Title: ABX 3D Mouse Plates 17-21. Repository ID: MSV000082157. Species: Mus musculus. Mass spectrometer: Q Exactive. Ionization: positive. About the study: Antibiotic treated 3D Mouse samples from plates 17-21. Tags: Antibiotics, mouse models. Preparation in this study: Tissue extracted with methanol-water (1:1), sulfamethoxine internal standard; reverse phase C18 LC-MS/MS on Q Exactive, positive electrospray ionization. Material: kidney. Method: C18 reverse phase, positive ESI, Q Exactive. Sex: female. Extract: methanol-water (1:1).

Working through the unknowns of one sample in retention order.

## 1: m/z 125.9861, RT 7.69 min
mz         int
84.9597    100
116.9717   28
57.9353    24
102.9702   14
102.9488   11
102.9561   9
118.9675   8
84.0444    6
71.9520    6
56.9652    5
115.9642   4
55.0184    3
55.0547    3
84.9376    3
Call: Reads as inorganic or metal-containing ion. Confidence 0.80.

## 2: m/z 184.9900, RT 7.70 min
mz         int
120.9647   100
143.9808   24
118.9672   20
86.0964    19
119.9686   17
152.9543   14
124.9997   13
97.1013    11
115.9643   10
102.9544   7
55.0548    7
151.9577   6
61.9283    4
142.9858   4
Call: Reads as inorganic or metal-containing ion. Confidence 0.80.

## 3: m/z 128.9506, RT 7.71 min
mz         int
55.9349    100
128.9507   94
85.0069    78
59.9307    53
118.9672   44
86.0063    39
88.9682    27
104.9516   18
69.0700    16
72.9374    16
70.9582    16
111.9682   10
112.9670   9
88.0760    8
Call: Reads as inorganic or metal-containing ion. Confidence 0.80.

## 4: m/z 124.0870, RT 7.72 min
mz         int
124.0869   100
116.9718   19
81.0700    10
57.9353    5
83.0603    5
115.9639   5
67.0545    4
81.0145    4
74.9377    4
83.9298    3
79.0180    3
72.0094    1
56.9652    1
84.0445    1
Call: Likely formula C6H9N3 ([M+H]+, ion C6H10N3+).

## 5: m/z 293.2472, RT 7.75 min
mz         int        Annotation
81.0700    100        C6H9+
95.0855    87         C7H11+ (loss of C12H22O2)
67.0546    65         C5H7+
109.1012   47         C8H13+ (loss of C11H20O2)
123.1167   34         C9H15+ (loss of C10H18O2)
293.2471   25         C19H33O2+ (precursor)
135.1167   17         C10H15+ (loss of C9H18O2)
121.1012   15         C9H13+ (loss of C10H20O2)
69.0703    14         C5H9+
107.0855   14         C8H11+ (loss of C11H22O2)
243.2106   13         C18H27+ (loss of CH6O2)
261.2213   12         C18H29O+ (loss of CH4O)
137.1325   12         C10H17+ (loss of C9H16O2)
93.0699    12         C7H9+
Call: A weak lead: FA 18:3 methyl ester, C19H32O2, [M+H]+. Confidence 0.59.

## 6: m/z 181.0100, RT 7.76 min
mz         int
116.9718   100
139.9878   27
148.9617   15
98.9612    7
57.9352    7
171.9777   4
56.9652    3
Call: Reads as inorganic or metal-containing ion. Confidence 0.80.

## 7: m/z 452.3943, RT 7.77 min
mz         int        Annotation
89.0597    100
133.0859   70
239.1490   61         C10H23O6+
177.1120   12
151.0964   4          C6H15O4+
195.1230   4
Call: [M+NH4]+ of C24H50O6; probably CCCCCCCCCCCCCCOCCOCCOCCOCCOCCO or a near isomer. Likely class: Organooxygen compounds. Confidence 0.75.
Ranked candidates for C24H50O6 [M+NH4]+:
- CCCCCCCCCCCCCCOCCOCCOCCOCCOCCO: 0.75
- something else: 0.25

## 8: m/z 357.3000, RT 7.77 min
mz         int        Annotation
121.1011   100        C9H13+
135.1168   86         C10H15+
81.0700    77         C6H9+
95.0855    75         C7H11+
69.0702    66         C5H9+
265.2522   61         C18H33O+ (loss of C3H8O3)
83.0857    59         C6H11+
247.2420   58         C18H31+ (loss of C3H10O4)
109.1012   50         C8H13+
67.0546    49         C5H7+
97.1012    48         C7H13+
107.0855   45         C8H11+
93.0699    43         C7H9+
57.0703    43         C4H9+
Call: A weak lead: MG 18:1, C21H40O4, [M+H]+. Confidence 0.51.

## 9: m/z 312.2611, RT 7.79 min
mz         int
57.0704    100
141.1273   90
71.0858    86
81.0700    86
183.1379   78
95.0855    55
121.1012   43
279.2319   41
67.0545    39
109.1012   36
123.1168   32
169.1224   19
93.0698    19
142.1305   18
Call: A weak lead: FA 18:2;O methyl ester, C19H34O3, [M+H]+. The selected precursor is its M+1 isotope peak. Confidence 0.66.

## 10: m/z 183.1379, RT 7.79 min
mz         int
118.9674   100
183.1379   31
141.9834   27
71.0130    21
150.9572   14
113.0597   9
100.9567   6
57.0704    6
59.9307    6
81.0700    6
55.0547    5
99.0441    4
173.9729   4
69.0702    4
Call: Tentative composition C11H19O2+. Much of the strong signal is not assigned to this ion.

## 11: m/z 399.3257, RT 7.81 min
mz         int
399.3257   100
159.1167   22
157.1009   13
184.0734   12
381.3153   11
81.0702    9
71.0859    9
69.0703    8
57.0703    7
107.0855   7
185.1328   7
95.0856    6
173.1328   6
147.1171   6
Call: Losses from the precursor: H2O to 381.3153. Small ions: 173.1328 C13H17+, 159.1167 C12H15+, 157.1009 C12H13+, 147.1171 C11H15+, 107.0855 C8H11+, 95.0856 C7H11+, 81.0702 C6H9+, 71.0859 C5H11+, 69.0703 C5H9+, 57.0703 C4H9+.

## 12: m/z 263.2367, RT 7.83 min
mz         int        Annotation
263.2367   100        C18H31O+ (precursor)
81.0700    66         C6H9+ (loss of C12H22O)
95.0855    65         C7H11+ (loss of C11H20O)
245.2262   50         C18H29+ (loss of H2O)
109.1012   48         C8H13+ (loss of C10H18O)
67.0546    39         C5H7+ (loss of C13H24O)
123.1167   22         C9H15+ (loss of C9H16O)
121.1012   22         C9H13+ (loss of C9H18O)
147.1168   20         C11H15+ (loss of C7H16O)
133.1011   20         C10H13+ (loss of C8H18O)
93.0699    17         C7H9+ (loss of C11H22O)
119.0855   16         C9H11+ (loss of C9H20O)
107.0855   16         C8H11+ (loss of C10H20O)
161.1324   16         C12H17+ (loss of C6H14O)
Call: Composition C18H31O+; not identified further. Likely class: Fatty Acyls. Confidence 1.00.

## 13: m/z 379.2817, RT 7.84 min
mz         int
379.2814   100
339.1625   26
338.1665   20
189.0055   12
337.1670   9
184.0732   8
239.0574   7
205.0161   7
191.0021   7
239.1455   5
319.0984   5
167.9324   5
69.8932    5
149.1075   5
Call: Composition C21H40NaO4+; not identified further. This ion alone may not settle the call.

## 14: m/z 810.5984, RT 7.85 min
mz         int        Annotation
184.0732   100        C5H15NO4P+
86.0965    40         C5H12N+
146.9816   27
627.4554   10
185.0755   4
97.1007    4
234.8832   3
265.9407   3
772.3371   3
261.1542   3
495.4547   3
184.2336   2
Call: Likely formula C46H84NO8P ([M+H]+, ion C46H85NO8P+). Likely class: Glycerophospholipids. Confidence 0.90.

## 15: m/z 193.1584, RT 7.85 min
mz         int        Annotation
193.1586   100        C13H21O+ (precursor)
175.1480   67         C13H19+ (loss of H2O)
135.0438   45
95.0854    31         C7H11+ (loss of C6H10O)
133.1008   27         C10H13+ (loss of C3H8O)
111.9682   25
119.0855   21         C9H11+ (loss of C4H10O)
81.0700    19         C6H9+ (loss of C7H12O)
58.0655    18
149.1323   16         C11H17+ (loss of C2H4O)
93.0700    15         C7H9+ (loss of C6H12O)
135.1171   13         C10H15+ (loss of C3H6O)
109.1010   13         C8H13+ (loss of C5H8O)
146.9742   12
Call: Likely formula C13H20O ([M+H]+, ion C13H21O+). Confidence 0.79.
